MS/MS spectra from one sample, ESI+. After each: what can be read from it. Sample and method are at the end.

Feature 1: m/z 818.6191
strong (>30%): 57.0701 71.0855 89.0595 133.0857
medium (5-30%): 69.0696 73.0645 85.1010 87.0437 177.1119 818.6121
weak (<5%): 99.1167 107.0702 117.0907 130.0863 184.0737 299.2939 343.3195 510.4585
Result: Tentatively CCCCCCCCCCCCCCCOCCOCCOCCOCCOCCOCCOCCOCCOCCOCCOCCOCCOCCO or a related isomer (C41H84O14, [M+NH4]+). (p = 0.51). CE 27.5.
Structure candidates for C41H84O14 [M+NH4]+, most likely first: CCCCCCCCCCCCCCCOCCOCCOCCOCCOCCOCCOCCOCCOCCOCCOCCOCCOCCO, p=51%; not listed, p=49%

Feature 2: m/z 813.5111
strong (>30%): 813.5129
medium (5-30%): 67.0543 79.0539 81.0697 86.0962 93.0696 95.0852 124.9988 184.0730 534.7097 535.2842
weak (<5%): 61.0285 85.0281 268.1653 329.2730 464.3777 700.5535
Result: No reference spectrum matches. No formula scored well. By mass alone: 95.0852 C7H11+, 93.0696 C7H9+, 86.0962 C5H12N+, 85.0281 C4H5O2+, 81.0697 C6H9+, 79.0539 C6H7+, 67.0543 C5H7+, 61.0285 C2H5O2+. CE 27.5.

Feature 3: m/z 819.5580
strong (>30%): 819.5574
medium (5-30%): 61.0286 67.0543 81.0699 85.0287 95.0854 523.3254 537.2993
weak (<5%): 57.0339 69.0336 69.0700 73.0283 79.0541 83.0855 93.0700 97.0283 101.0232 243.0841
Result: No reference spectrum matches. No formula scored well. By mass alone: 95.0854 C7H11+, 93.0700 C7H9+, 85.0287 C4H5O2+, 81.0699 C6H9+, 73.0283 C3H5O2+, 69.0700 C5H9+, 67.0543 C5H7+, 61.0286 C2H5O2+. CE 27.5.

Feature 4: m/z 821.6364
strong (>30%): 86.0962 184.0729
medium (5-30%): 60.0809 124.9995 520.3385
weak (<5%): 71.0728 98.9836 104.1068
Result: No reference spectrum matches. No formula scored well. By mass alone: 86.0962 C5H12N+, 60.0809 C3H10N+. CE 27.5.

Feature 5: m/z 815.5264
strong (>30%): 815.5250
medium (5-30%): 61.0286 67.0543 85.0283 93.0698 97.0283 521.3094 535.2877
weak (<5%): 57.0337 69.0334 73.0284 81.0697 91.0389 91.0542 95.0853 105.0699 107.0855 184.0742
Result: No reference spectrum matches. No formula scored well. By mass alone: 97.0283 C5H5O2+, 95.0853 C7H11+, 93.0698 C7H9+, 85.0283 C4H5O2+, 81.0697 C6H9+, 69.0334 C4H5O+, 67.0543 C5H7+, 61.0286 C2H5O2+. CE 27.5.

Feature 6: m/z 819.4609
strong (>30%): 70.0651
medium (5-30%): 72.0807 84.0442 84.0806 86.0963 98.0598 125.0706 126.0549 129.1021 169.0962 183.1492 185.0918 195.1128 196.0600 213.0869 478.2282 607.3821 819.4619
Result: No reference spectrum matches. No formula scored well. By mass alone: 126.0549 C6H8NO2+, 125.0706 C6H9N2O+, 98.0598 C5H8NO+, 86.0963 C5H12N+, 84.0806 C5H10N+, 84.0442 C4H6NO+, 72.0807 C4H10N+, 70.0651 C4H8N+. Commonly read as 86.0963 (leucine or isoleucine immonium), 70.0651 (proline immonium), though other structures fit. CE 27.5.

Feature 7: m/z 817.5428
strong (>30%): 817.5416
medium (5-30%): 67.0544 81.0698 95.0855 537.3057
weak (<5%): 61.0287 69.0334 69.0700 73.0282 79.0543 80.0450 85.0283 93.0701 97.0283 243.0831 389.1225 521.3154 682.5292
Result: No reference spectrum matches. No formula scored well. By mass alone: 97.0283 C5H5O2+, 95.0855 C7H11+, 93.0701 C7H9+, 85.0283 C4H5O2+, 81.0698 C6H9+, 79.0543 C6H7+, 67.0544 C5H7+, 61.0287 C2H5O2+. CE 27.5.

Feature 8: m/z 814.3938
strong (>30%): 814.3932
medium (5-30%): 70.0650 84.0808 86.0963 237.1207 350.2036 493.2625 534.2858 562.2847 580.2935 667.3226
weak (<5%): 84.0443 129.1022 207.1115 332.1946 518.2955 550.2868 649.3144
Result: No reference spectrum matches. No formula scored well. By mass alone: 129.1022 C6H13N2O+, 86.0963 C5H12N+, 84.0808 C5H10N+, 84.0443 C4H6NO+, 70.0650 C4H8N+. Commonly read as 86.0963 (leucine or isoleucine immonium), 84.0808 (lysine or pipecolate immonium), 84.0443 (glutamate or glutamine fragment), though other structures fit. CE 27.5.

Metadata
Species named by the depositors: Manihot esculenta
MS platform: Q Exactive
Dataset: Reference metabolome of Manihot esculenta, several tissues, redundant spectra removed
